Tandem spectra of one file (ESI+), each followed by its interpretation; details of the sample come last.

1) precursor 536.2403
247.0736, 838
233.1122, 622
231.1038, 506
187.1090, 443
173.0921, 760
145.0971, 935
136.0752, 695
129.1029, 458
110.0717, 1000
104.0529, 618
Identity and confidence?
Low-mass fragments fit 145.0971 C6H13N2O2+, 136.0752 C8H10NO+. Often a marker: 136.0752 (tyrosine immonium); isomers are possible. Formula: undetermined. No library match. Retention 2.9 min.

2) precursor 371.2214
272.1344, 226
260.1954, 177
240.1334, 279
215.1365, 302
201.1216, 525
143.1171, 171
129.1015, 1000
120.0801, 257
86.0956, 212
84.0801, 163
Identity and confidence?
Low-mass fragments fit 120.0801 C8H10N+, 86.0956 C5H12N+, 84.0801 C5H10N+. Often a marker: 120.0801 (phenylalanine immonium), 86.0956 (leucine or isoleucine immonium), 84.0801 (lysine or pipecolate immonium); isomers are possible. Formula: undetermined. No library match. Retention 3.0 min.

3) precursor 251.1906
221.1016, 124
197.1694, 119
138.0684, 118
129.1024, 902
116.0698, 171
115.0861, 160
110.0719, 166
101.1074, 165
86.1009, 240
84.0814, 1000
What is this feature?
Low-mass fragments fit 101.1074 C5H13N2+. Formula: undetermined. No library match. Retention 2.8 min.

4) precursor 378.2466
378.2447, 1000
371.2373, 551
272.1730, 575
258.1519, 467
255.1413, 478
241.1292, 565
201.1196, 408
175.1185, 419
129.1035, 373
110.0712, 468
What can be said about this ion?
Formula: undetermined. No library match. Retention 2.9 min.

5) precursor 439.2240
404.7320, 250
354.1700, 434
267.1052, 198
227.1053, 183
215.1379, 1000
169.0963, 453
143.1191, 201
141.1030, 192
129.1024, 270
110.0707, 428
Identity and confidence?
Low-mass fragments fit 129.1024 C6H13N2O+, 110.0707 C5H8N3+. Often a marker: 110.0707 (histidine immonium); isomers are possible. Formula: undetermined. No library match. Retention 2.9 min.

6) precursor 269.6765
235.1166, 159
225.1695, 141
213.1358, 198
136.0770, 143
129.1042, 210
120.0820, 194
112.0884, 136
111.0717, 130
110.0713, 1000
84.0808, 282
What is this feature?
Formula: undetermined. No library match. Retention 2.9 min.

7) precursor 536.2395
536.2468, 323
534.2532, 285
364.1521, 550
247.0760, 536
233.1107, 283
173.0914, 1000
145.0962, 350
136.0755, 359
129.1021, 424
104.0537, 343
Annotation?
Low-mass fragments fit 173.0914 C7H13N2O3+, 145.0962 C6H13N2O2+, 136.0755 C8H10NO+, 129.1021 C6H13N2O+. Often a marker: 136.0755 (tyrosine immonium); isomers are possible. Formula: undetermined. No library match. Retention 3.0 min.

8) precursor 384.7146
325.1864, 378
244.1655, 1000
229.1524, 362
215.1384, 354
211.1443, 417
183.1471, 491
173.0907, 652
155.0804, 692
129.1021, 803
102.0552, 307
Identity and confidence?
Low-mass fragments fit 173.0907 C7H13N2O3+, 129.1021 C6H13N2O+, 102.0552 C4H8NO2+. Formula: undetermined. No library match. Retention 2.8 min.

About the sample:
Source: Homo sapiens
Mass spectrometer: maXis
Study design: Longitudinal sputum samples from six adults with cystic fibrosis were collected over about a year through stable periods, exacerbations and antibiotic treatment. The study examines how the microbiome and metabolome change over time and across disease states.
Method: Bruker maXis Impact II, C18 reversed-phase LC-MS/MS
Extract: ethyl acetate and methanol
Material: sputum
Clinical group: cystic fibrosis
Study: Longitudinal CF Sputum Samples
MassIVE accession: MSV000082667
